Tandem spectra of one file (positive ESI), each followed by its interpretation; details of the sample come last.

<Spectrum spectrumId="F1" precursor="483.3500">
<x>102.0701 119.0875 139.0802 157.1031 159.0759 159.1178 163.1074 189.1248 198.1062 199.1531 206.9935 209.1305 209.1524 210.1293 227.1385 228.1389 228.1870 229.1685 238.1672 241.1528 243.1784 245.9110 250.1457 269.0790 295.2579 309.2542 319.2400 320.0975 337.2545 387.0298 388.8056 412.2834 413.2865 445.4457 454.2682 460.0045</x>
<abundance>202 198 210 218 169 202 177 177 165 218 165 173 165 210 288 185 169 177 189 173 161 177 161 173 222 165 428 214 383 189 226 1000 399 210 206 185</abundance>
<ion>"" "" "" "C12H13+" "C6H11N2O3+" "C12H15+" "C6H15N2O3+" "C8H17N2O3+" "" "" "" "" "C13H21O2+" "C15H16N+" "C11H19N2O3+" "C15H18NO+" "" "C15H21N2+" "" "C12H21N2O3+" "" "" "C14H20NO3+" "" "" "" "" "" "" "" "" "C26H38NO3+ loss of H9NO3" "" "" "" ""</ion>
</Spectrum>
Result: [M+NH4]+ of C26H43NO6; a weak lead is glycocholic acid, CC(CCC(=O)NCC(=O)O)C1CCC2C3C(O)CC4CC(O)CCC4(C)C3CC(O)C12C or something close to it. A better scan would help confirm this. (p = 0.66). tR 5.3 min.

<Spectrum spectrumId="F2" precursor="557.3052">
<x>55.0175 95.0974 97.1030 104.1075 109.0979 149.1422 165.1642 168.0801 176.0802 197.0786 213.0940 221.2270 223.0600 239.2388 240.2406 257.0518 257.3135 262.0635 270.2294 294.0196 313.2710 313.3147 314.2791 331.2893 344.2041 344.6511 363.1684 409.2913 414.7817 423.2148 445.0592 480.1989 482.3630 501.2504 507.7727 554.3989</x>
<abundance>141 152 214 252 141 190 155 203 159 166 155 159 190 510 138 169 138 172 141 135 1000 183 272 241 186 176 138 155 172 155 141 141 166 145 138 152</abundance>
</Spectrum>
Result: Best ion formula, uncertain: C25H49O11S+. Another ion of the same compound would help confirm this. tR 6.8 min.

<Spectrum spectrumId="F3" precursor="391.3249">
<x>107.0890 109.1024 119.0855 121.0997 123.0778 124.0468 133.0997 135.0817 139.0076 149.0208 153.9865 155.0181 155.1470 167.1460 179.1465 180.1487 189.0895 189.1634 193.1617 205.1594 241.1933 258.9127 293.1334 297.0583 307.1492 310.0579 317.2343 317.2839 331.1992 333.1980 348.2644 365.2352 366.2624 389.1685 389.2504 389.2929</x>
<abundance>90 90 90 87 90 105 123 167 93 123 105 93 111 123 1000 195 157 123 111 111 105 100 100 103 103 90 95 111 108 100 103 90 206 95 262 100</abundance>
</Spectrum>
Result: Best ion formula, uncertain: C25H43O3+. This spectrum alone may not be enough to confirm it. Some main peaks are unassigned, so the spectrum may be mixed. tR 8.7 min.

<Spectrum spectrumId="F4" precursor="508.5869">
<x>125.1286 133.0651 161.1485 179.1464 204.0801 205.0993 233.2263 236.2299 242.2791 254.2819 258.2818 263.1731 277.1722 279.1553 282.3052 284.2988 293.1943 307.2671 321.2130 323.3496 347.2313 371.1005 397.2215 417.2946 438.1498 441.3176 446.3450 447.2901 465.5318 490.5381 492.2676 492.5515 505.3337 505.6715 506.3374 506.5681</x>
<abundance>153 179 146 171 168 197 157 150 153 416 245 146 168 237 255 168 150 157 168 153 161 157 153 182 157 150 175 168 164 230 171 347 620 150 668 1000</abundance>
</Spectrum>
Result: Best ion formula, uncertain: C35H74N+. This spectrum alone may not be enough to confirm it. tR 10.9 min.

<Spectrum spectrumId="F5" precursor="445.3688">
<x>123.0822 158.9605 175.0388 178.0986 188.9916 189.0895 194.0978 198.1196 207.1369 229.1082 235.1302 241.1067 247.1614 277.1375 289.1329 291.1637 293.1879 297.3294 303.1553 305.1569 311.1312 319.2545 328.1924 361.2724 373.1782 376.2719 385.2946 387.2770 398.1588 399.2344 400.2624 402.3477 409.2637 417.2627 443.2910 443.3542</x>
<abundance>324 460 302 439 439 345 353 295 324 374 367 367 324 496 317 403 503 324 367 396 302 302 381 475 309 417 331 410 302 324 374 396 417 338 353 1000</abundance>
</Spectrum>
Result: Best ion formula, uncertain: C29H49O3+. Some main peaks are unassigned, so the spectrum may be mixed. tR 12.2 min.

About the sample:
The study covers: Acropora, Porites
Instrument: maXis
Preparation in this study: Tissue discs extracted in 70% methanol/30% water; Bruker maXis qTOF, water-acetonitrile gradient with 0.1% formic acid, 0.5 ml/min, positive mode data-dependent MS/MS.
Sample metadata: material: coral or algae tissue disc; method: maXis qTOF positive mode; transect sample: D; setting: Flint island; extract: 70% methanol
Project: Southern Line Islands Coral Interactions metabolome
